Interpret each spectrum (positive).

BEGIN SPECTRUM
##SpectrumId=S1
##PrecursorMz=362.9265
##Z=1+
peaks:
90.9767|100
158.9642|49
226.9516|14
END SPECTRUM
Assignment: Reads as salt cluster ion (C5H5O10Na6+). Retention time: 7.1 min.

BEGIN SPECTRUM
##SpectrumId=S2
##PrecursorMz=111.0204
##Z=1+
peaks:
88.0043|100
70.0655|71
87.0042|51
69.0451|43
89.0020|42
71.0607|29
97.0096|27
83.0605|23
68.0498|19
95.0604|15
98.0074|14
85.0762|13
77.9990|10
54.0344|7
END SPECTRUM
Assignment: No formula scored well. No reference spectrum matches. Retention time: 7.1 min.

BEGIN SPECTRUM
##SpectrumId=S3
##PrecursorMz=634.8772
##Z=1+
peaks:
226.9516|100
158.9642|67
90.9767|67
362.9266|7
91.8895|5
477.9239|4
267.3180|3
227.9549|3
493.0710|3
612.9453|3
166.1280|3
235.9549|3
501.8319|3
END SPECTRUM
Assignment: Likely inorganic or metal-containing ion. Retention time: 7.1 min.

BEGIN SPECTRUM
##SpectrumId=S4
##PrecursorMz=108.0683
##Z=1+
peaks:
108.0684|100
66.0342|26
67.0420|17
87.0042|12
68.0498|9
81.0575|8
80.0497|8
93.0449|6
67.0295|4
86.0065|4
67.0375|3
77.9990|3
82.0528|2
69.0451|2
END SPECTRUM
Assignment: Precursor loses HCN to 81.0575. No formula scored well. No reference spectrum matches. Retention time: 7.0 min.

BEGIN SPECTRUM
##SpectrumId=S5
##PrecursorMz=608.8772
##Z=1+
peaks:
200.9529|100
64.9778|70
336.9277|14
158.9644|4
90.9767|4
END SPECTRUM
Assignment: Likely inorganic or metal-containing ion. Retention time: 7.0 min.

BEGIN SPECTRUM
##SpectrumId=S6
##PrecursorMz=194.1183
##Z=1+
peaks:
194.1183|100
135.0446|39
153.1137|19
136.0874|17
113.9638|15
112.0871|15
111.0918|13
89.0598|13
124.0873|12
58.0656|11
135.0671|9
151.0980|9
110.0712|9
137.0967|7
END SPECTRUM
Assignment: Best ion formula, uncertain: C11H16NO2+. A better scan would help confirm this. Retention time: 6.9 min.

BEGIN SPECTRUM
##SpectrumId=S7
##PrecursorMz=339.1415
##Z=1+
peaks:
137.0580|100 <C6H10NaO2+>
209.0793|90 <C9H14NaO4+>
339.1414|59 <C15H24NaO7+ (precursor)>
123.0421|45 <C5H8NaO2+>
135.0031|35
55.0548|31 <C4H7+>
184.8895|30
97.1013|28 <C7H13+>
123.1053|27
202.2376|27
326.7014|27
69.0704|26 <C5H9+>
69.9358|25
68.8970|24
END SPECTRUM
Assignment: Best ion formula, uncertain: C15H24NaO7+. Retention time: 7.0 min.

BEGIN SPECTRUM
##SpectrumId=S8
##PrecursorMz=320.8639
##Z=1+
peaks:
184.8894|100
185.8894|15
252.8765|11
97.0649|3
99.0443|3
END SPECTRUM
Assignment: Likely inorganic or metal-containing ion. Retention time: 7.1 min.

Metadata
Acquired on: Q Exactive
Study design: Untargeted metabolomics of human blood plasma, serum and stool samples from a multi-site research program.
Sample: run type: blank
Study: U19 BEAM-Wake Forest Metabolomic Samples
